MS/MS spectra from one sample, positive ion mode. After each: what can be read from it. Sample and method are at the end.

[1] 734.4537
67.055: 3.1
79.054: 4.5 C6H7+
81.034: 5.4 C5H5O+
81.070: 2.7
83.049: 3.7
87.044: 4.8 C4H7O2+
89.060: 36.1 C4H9O2+
91.054: 2.5
93.070: 3.0
97.101: 6.5 C7H13+
99.044: 2.9
107.086: 3.3
125.096: 6.9 C8H13O+
133.086: 19.1
177.112: 4.3 C8H17O4+
197.117: 3.4
215.128: 100.0 C11H19O4+
216.131: 5.0
241.143: 3.4
259.154: 17.6 C13H23O5+
303.180: 11.0 C15H27O6+
347.207: 3.9
-> Ion formula probably C33H68NO16+. This ion alone may not settle the call. Retention 4.2 min.

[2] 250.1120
69.070: 12.0 C5H9+
134.046: 3.5
165.023: 2.2
182.050: 100.0 C6H8N5S+ (C5H8 lost)
183.053: 2.1
194.050: 15.9 C7H8N5S+ (C4H8 lost)
250.112: 51.6 C11H16N5S+ (precursor)
-> Tentatively N-(3-methylbut-2-enyl)-2-methylsulfanyl-7H-purin-6-amine, CSc1nc(NCC=C(C)C)c2[nH]cnc2n1 (C11H15N5S, [M+H]+). Retention 4.3 min.
Possible structures for C11H15N5S [M+H]+ (probability): N-(3-methylbut-2-enyl)-2-methylsulfanyl-7H-purin-6-amine, CSc1nc(NCC=C(C)C)c2[nH]cnc2n1 62% | something else 38%

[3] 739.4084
55.055: 22.6 C4H7+
67.055: 25.8 C5H7+
79.054: 66.7 C6H7+
81.034: 92.5 C5H5O+
81.070: 41.5 C6H9+
83.049: 61.1 C5H7O+
89.060: 21.4 C4H9O2+
91.054: 36.6 C7H7+
93.070: 31.3 C7H9+
95.049: 37.2 C6H7O+
95.086: 28.9 C7H11+
97.065: 21.9 C6H9O+
105.070: 47.0 C8H9+
107.049: 24.4 C7H7O+
117.070: 23.1 C9H9+
119.085: 19.8 C9H11+
123.080: 18.8 C8H11O+
125.060: 17.0 C7H9O2+
129.070: 17.6 C10H9+
131.086: 39.2 C10H11+
133.101: 17.0
739.409: 100.0 C33H64NaO16+ (precursor)
-> C33H64NaO16+; most likely C33H64O16 as [M+Na]+. No structure assigned. This ion alone may not settle the call. Retention 4.2 min.

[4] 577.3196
58.042: 2.1
73.029: 13.7 C3H5O2+
73.065: 2.4 C4H9O+
80.055: 6.3
87.044: 8.5 C4H7O2+
89.060: 34.6 C4H9O2+
90.063: 1.5
102.068: 5.3
103.039: 1.3
115.075: 4.5 C6H11O2+
124.081: 3.5
131.070: 1.3
133.086: 18.7
142.939: 1.3
146.094: 1.8
166.088: 2.6
177.112: 6.1 C8H17O4+
188.103: 2.2
375.199: 1.7 C16H32NaO8+
447.346: 1.7
452.170: 1.4
577.321: 100.0 C26H50NaO12+ (precursor)
-> Tentatively O=C(CCCCCCCCC(=O)OCCOCCOCCOCCO)OCCOCCOCCOCCO (C26H50O12, [M+Na]+). This ion alone may not settle the call. Retention 4.3 min.

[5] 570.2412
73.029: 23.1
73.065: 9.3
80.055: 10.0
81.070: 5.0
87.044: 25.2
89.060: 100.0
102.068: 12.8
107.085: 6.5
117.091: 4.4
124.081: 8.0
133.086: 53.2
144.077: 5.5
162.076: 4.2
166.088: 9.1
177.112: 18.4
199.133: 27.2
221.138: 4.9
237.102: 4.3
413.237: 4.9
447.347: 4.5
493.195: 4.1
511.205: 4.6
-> By mass alone: 107.085 C8H11+, 89.060 C4H9O2+, 87.044 C4H7O2+, 73.065 C4H9O+, 73.029 C3H5O2+. Often a marker: 89.060 (polyethylene glycol unit); isomers are possible. Retention 4.3 min.

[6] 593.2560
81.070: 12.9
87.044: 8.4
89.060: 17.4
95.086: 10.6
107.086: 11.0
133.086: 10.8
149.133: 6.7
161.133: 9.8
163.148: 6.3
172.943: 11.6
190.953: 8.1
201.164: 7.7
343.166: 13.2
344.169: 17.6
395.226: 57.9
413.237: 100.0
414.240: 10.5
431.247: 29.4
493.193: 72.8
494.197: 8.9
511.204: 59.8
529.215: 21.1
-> By mass alone: 163.148 C12H19+, 161.133 C12H17+, 149.133 C11H17+, 107.086 C8H11+, 95.086 C7H11+, 89.060 C4H9O2+, 87.044 C4H7O2+, 81.070 C6H9+. Often a marker: 89.060 (polyethylene glycol unit); isomers are possible. Retention 4.3 min.

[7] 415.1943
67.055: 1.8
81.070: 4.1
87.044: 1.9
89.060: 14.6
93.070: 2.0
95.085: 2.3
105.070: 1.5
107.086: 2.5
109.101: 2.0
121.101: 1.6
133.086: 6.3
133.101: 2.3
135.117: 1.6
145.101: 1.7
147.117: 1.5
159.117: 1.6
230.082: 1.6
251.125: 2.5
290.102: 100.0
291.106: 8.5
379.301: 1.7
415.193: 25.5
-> By mass alone: 89.060 C4H9O2+. Retention 4.2 min.

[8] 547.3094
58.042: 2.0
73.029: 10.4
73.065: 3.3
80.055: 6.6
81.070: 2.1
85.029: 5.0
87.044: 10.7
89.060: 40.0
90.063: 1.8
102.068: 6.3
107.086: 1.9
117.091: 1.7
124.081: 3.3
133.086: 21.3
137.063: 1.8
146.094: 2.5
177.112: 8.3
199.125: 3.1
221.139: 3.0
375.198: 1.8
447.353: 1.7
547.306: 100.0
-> By mass alone: 89.060 C4H9O2+, 87.044 C4H7O2+, 85.029 C4H5O2+, 81.070 C6H9+, 73.065 C4H9O+, 73.029 C3H5O2+. Often a marker: 89.060 (polyethylene glycol unit); isomers are possible. Retention 4.2 min.

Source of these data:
Species: Homo sapiens
MS platform: Q Exactive
Study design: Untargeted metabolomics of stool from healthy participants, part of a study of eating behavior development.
Sample metadata: material: stool; extract: ethanol-water (9:1); method: C18 RP-UHPLC, Q Exactive, positive mode; clinical group: healthy
Dataset: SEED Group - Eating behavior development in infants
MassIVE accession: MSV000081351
